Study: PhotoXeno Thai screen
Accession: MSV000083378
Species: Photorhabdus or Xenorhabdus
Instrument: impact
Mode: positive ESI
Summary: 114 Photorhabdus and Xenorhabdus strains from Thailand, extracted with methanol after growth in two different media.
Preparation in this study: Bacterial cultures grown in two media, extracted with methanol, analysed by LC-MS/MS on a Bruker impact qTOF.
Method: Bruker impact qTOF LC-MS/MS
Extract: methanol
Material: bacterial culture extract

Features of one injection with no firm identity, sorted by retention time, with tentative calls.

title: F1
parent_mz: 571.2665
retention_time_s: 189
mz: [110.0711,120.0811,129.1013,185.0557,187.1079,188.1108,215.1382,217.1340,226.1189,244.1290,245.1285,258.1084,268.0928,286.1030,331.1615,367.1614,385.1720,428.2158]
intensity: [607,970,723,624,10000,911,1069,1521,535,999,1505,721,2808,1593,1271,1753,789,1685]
ion: ["C5H8N3+",null,"C6H13N2O+",null,"C8H15N2O3+",null,"C10H19N2O3+","C13H17N2O+",null,null,null,null,null,null,null,null,null,null]
Annotation: C24H39N6O10+; most likely C24H38N6O10 as [M+H]+. No structure assigned. This scan alone may not settle the call.

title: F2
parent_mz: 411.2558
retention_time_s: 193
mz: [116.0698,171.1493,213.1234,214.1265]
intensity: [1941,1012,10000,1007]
ion: ["C5H10NO2+","C9H19N2O+","C10H17N2O3+ loss of C10H18N2O2",null]
Annotation: [M+H]+ of C20H34N4O5; probably CC(C)C(N)C(=O)NC(C(=O)N1CCCC1C(=O)N1CCCC1C(=O)O)C(C)C or a near isomer.
Possible structures for C20H34N4O5 [M+H]+ (probability): 0.78 CC(C)C(N)C(=O)NC(C(=O)N1CCCC1C(=O)N1CCCC1C(=O)O)C(C)C; 0.22 not listed

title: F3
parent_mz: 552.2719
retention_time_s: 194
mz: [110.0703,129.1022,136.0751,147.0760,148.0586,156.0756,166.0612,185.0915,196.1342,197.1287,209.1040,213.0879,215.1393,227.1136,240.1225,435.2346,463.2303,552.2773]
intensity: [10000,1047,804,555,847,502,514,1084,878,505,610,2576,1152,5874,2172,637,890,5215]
ion: ["C5H8N3+","C6H13N2O+","C8H10NO+","C5H11N2O3+",null,"C6H10N3O2+","C7H8N3O2+","C8H13N2O3+","C11H18NO2+","C10H17N2O2+",null,null,null,null,null,"C20H31N6O5+ loss of C4H7NO3","C21H31N6O6+ loss of C3H7NO2","precursor"]
Annotation: Tentative composition C24H38N7O8+.

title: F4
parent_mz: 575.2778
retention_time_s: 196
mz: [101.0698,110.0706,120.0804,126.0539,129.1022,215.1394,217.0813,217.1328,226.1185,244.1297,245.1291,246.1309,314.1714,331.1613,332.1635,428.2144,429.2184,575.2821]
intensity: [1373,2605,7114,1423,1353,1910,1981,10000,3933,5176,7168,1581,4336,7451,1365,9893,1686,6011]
ion: ["C4H9N2O+","C5H8N3+",null,"C6H8NO2+","C6H13N2O+",null,null,"C13H17N2O+","C10H16N3O3+",null,null,null,null,null,null,null,null,"precursor"]
Annotation: [M+H]+ of C27H38N6O8; probably NC(=O)CCC(NC(=O)C1CCCN1C(=O)C1CCCN1C(=O)C(N)Cc1ccccc1)C(=O)NC(CO)C(=O)O or a near isomer. Class: Polypeptides.
Possible structures for C27H38N6O8 [M+H]+ (probability): 0.74 NC(=O)CCC(NC(=O)C1CCCN1C(=O)C1CCCN1C(=O)C(N)Cc1ccccc1)C(=O)NC(CO)C(=O)O; 0.26 not listed

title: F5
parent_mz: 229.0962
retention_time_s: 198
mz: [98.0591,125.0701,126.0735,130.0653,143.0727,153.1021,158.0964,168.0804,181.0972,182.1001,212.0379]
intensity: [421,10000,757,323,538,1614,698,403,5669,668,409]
ion: ["C5H8NO+ loss of C5H9NOS","C6H9N2O+ loss of C4H8OS",null,null,null,"C8H13N2O+ loss of C2H4OS",null,null,"C9H13N2O2+ loss of CH4S",null,null]
Annotation: [M+H]+ of C10H16N2O2S; a weak lead is cyclo(methionylpropyl), CSCCC1NC(=O)C2CCCN2C1=O or something close to it.
Possible structures for C10H16N2O2S [M+H]+ (probability): 0.56 cyclo(methionylpropyl), CSCCC1NC(=O)C2CCCN2C1=O; 0.44 not listed

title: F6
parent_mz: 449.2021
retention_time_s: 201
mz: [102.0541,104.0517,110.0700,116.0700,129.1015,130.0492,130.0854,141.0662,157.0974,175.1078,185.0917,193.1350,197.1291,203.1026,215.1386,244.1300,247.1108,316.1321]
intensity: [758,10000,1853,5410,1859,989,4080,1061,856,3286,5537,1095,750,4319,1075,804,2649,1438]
ion: ["C4H8NO2+","C4H10NS+","C5H8N3+","C5H10NO2+","C6H13N2O+","C5H8NO3+","C6H12NO2+","C6H9N2O2+","C7H13N2O2+","C7H15N2O3+","C8H13N2O3+","C8H21N2OS+",null,"C8H15N2O4+","C10H19N2O3+",null,null,"C13H22N3O4S+ loss of C5H11NO3"]
Annotation: [M+H]+ of C18H32N4O7S; a weak lead is CSCCC(NC(=O)C(NC(=O)C(N)C(C)O)C(C)O)C(=O)N1CCCC1C(=O)O or something close to it.
Possible structures for C18H32N4O7S [M+H]+ (probability): 0.54 CSCCC(NC(=O)C(NC(=O)C(N)C(C)O)C(C)O)C(=O)N1CCCC1C(=O)O; 0.46 not listed

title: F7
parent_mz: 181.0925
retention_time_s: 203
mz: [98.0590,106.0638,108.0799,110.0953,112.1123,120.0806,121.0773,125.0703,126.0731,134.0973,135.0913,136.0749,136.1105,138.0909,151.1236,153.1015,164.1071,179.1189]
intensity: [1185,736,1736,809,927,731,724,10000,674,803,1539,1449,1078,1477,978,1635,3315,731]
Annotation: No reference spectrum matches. No formula scored well.

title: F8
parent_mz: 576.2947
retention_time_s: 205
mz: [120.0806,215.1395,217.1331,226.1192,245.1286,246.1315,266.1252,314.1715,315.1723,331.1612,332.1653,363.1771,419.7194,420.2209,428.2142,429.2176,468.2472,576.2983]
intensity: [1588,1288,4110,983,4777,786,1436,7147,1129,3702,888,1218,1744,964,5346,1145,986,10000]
ion: [null,null,"C13H17N2O+",null,null,null,null,null,null,null,null,null,null,null,null,null,null,"precursor"]
Annotation: C28H42N5O8+; most likely C28H41N5O8 as [M+H]+. No structure assigned. This scan alone may not settle the call.

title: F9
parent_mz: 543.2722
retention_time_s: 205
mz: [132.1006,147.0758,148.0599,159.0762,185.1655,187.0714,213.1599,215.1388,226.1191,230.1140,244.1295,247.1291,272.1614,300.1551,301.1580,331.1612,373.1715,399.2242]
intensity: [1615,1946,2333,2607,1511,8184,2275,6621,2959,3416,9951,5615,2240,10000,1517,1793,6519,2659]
ion: ["C6H14NO2+","C5H11N2O3+",null,"C6H11N2O3+","C10H21N2O+",null,"C11H21N2O2+","C10H19N2O3+",null,null,null,null,null,null,null,null,null,null]
Annotation: C23H39N6O9+; most likely C23H38N6O9 as [M+H]+. No structure assigned. This scan alone may not settle the call.

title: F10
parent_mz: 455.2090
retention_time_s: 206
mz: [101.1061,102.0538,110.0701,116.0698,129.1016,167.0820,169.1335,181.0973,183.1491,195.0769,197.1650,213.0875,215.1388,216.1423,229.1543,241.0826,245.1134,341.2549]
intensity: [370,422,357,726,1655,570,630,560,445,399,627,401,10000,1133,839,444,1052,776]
ion: [null,"C4H8NO2+",null,"C5H10NO2+","C6H13N2O+","C8H11N2O2+","C9H17N2O+","C9H13N2O2+","C10H19N2O+",null,"C11H21N2O+",null,"C10H19N2O3+",null,"C11H21N2O3+",null,null,null]
Annotation: C20H31N4O8+; most likely C20H30N4O8 as [M+H]+. No structure assigned.
Possible structures for C20H30N4O8 [M+H]+ (probability): 0.16 CC(C)C(NC(=O)C1CCCN1C(=O)C(CCC(=O)O)NC(=O)C1CCC(=O)N1)C(=O)O (in silico); 0.84 not listed

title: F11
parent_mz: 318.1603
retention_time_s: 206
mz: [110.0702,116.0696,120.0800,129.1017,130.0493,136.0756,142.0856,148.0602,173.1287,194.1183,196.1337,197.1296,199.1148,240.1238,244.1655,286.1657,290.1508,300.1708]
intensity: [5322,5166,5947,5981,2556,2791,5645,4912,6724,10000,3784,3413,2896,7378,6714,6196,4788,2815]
ion: ["C5H8N3+","C5H10NO2+",null,"C6H13N2O+ loss of C7H11NO5","C5H8NO3+ loss of C8H16N2O3","C8H10NO+ loss of C5H14N2O5","C7H12NO2+ loss of C6H12N2O4","C5H10NO4+ loss of C8H14N2O2","C8H17N2O2+ loss of C5H7NO4","C11H16NO2+ loss of C2H8N2O4","C11H18NO2+ loss of C2H6N2O4","C10H17N2O2+ loss of C3H7NO4",null,"C12H18NO4+ loss of CH6N2O2","C11H22N3O3+ loss of C2H2O3",null,null,null]
Annotation: Tentative composition C13H24N3O6+. The call may need more than this one scan.

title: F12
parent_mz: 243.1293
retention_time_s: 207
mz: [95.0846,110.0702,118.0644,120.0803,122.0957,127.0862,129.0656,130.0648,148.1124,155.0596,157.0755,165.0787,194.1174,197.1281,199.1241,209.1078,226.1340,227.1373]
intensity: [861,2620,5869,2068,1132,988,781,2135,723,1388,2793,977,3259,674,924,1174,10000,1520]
ion: ["C7H11+ loss of C4H8N2O4",null,"C8H8N+ loss of C3H11NO4",null,"C8H12N+ loss of C3H7NO4","C6H11N2O+ loss of C5H8O3","C5H9N2O2+ loss of C6H10O2","C9H8N+ loss of C2H11NO4","C10H14N+ loss of CH5NO4","C10H7N2+ loss of CH12O4","C10H9N2+ loss of CH10O4",null,null,"C10H17N2O2+ loss of CH2O2",null,null,null,null]
Annotation: Tentative composition C11H19N2O4+. This scan alone may not settle the call.

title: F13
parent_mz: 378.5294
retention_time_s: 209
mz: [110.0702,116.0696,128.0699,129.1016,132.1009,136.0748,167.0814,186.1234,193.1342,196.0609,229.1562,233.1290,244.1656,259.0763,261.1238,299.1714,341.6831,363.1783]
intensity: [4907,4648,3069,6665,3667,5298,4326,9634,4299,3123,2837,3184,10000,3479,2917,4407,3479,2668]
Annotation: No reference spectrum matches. No formula scored well. Low-mass fragments fit 116.0696 C5H10NO2+.

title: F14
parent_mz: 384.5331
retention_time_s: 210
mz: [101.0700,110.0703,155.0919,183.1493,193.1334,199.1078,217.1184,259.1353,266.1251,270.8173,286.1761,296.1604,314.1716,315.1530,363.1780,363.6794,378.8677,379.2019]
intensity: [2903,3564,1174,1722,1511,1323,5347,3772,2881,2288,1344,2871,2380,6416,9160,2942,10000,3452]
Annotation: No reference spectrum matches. No formula scored well. Low-mass fragments fit 101.0700 C4H9N2O+.

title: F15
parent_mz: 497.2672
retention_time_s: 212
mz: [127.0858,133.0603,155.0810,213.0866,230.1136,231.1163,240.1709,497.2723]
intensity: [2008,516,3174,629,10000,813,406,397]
ion: ["C6H11N2O+","C4H9N2O3+","C7H11N2O2+",null,null,null,null,"precursor"]
Annotation: [M+H]+ of C22H36N6O7; a weak lead is CCC(C)C(NC(=O)C1CCCN1C(=O)CN)C(=O)N1CCCC1C(=O)NC(CC(N)=O)C(=O)O or something close to it.
Possible structures for C22H36N6O7 [M+H]+ (probability): 0.30 CCC(C)C(NC(=O)C1CCCN1C(=O)CN)C(=O)N1CCCC1C(=O)NC(CC(N)=O)C(=O)O; 0.10 CC(C)CC(NC(=O)C1CCCN1C(=O)CN)C(=O)N1CCCC1C(=O)NC(CC(N)=O)C(=O)O (in silico); 0.60 not listed

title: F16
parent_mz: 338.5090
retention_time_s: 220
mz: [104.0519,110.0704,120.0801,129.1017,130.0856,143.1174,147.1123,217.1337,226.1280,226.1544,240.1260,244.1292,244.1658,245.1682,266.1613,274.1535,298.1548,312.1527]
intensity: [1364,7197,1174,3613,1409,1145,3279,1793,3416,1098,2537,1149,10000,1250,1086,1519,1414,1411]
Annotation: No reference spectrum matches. No formula scored well.

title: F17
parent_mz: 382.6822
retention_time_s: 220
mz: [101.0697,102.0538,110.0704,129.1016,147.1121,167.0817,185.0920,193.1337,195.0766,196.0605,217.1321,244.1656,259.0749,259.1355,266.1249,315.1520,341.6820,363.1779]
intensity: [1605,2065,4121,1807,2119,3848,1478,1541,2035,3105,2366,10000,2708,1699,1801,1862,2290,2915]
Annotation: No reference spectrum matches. No formula scored well. Low-mass fragments fit 102.0538 C4H8NO2+, 101.0697 C4H9N2O+.

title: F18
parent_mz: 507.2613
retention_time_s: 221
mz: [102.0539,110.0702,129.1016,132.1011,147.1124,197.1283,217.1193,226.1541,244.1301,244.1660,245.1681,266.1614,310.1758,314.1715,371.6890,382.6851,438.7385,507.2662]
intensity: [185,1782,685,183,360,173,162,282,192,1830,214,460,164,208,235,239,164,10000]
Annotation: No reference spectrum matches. No formula scored well. Low-mass fragments fit 102.0539 C4H8NO2+.

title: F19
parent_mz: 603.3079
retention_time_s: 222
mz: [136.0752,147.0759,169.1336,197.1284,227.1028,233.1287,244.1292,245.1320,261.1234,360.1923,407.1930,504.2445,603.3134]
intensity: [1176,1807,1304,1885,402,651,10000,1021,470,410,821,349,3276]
ion: ["C8H10NO+","C5H11N2O3+","C9H17N2O+","C10H17N2O2+",null,null,null,null,null,null,null,null,"precursor"]
Annotation: [M+H]+ of C29H42N6O8; probably CC(C)C(N)C(=O)N1CCCC1C(=O)NC(Cc1ccc(O)cc1)C(=O)N1CCCC1C(=O)NC(CCC(N)=O)C(=O)O or a near isomer. Class: Polypeptides.
Possible structures for C29H42N6O8 [M+H]+ (probability): 0.78 CC(C)C(N)C(=O)N1CCCC1C(=O)NC(Cc1ccc(O)cc1)C(=O)N1CCCC1C(=O)NC(CCC(N)=O)C(=O)O; 0.22 not listed

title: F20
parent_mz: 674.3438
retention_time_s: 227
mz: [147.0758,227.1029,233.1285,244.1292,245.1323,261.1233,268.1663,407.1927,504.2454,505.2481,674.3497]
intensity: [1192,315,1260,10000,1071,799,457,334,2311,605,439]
ion: ["C5H11N2O3+",null,null,null,null,null,null,null,null,null,"precursor"]
Annotation: [M+H]+ of C32H47N7O9; a weak lead is CC(N)C(=O)NC(C(=O)N1CCCC1C(=O)NC(Cc1ccc(O)cc1)C(=O)N1CCCC1C(=O)NC(CCC(N)=O)C(=O)O)C(C)C or something close to it.
Possible structures for C32H47N7O9 [M+H]+ (probability): 0.52 CC(N)C(=O)NC(C(=O)N1CCCC1C(=O)NC(Cc1ccc(O)cc1)C(=O)N1CCCC1C(=O)NC(CCC(N)=O)C(=O)O)C(C)C; 0.48 not listed

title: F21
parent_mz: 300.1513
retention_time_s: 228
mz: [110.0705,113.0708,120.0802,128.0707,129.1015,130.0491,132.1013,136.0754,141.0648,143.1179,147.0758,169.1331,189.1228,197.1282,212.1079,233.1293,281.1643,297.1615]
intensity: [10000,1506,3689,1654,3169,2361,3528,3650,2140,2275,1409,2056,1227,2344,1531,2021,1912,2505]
ion: ["C5H8N3+ loss of C8H14O5","C5H9N2O+ loss of C8H13NO4",null,"C6H10NO2+ loss of C7H12N2O3","C6H13N2O+ loss of C7H9NO4","C5H8NO3+ loss of C8H14N2O2","C6H14NO2+ loss of C7H8N2O3","C8H10NO+ loss of C5H12N2O4","C6H9N2O2+ loss of C7H13NO3","C7H15N2O+ loss of C6H7NO4","C5H11N2O3+ loss of C8H11NO2","C9H17N2O+ loss of C4H5NO4","C8H17N2O3+ loss of C5H5NO2","C10H17N2O2+ loss of C3H5NO3",null,null,null,null]
Annotation: Tentative composition C13H22N3O5+. This scan alone may not settle the call.

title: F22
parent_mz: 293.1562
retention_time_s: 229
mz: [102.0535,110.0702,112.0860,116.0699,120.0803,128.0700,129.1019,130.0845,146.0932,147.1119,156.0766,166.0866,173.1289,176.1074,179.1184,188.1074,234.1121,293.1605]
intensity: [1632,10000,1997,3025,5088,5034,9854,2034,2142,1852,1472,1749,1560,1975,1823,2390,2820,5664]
ion: ["C4H8NO2+ loss of C10H13N3O","C5H8N3+ loss of C9H13NO3","C5H10N3+ loss of C9H11NO3","C5H10NO2+ loss of C9H11N3O",null,"C6H10NO2+ loss of C8H11N3O","C6H13N2O+ loss of C8H8N2O2","C6H12NO2+ loss of C8H9N3O",null,"C6H15N2O2+ loss of C8H6N2O","C6H10N3O2+ loss of C8H11NO","C9H12NO2+ loss of C5H9N3O","C8H17N2O2+ loss of C6H4N2O","C11H14NO+ loss of C3H7N3O2","C10H15N2O+ loss of C4H6N2O2","C12H14NO+ loss of C2H7N3O2","C13H16NO3+ loss of CH5N3","precursor"]
Annotation: C14H21N4O3+; most likely C14H20N4O3 as [M+H]+. No structure assigned. This scan alone may not settle the call.
Possible structures for C14H20N4O3 [M+H]+ (probability): 0.13 N=C(N)NCCCC(=O)NC(Cc1ccccc1)C(=O)O (in silico); 0.87 not listed

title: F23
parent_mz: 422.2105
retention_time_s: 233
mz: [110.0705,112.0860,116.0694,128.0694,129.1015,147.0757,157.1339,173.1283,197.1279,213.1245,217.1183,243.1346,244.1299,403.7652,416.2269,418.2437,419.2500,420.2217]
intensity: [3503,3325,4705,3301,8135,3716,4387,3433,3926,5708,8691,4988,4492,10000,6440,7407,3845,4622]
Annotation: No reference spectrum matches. No formula scored well. Low-mass fragments fit 116.0694 C5H10NO2+.

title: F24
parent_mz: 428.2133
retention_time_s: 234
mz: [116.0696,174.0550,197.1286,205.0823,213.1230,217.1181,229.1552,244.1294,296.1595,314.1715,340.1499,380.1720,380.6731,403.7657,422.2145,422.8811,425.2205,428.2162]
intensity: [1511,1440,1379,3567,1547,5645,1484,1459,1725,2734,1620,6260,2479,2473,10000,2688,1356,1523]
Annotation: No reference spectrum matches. No formula scored well. Low-mass fragments fit 116.0696 C5H10NO2+.

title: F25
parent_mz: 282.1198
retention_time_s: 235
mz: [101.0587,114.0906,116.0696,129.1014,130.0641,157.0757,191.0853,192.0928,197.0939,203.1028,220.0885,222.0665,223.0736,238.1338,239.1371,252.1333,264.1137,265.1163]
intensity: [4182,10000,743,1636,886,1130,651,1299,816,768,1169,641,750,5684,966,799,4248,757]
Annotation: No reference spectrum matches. Formula candidates: C16H16N3O2+ 0.29. Low-mass fragments fit 116.0696 C5H10NO2+.
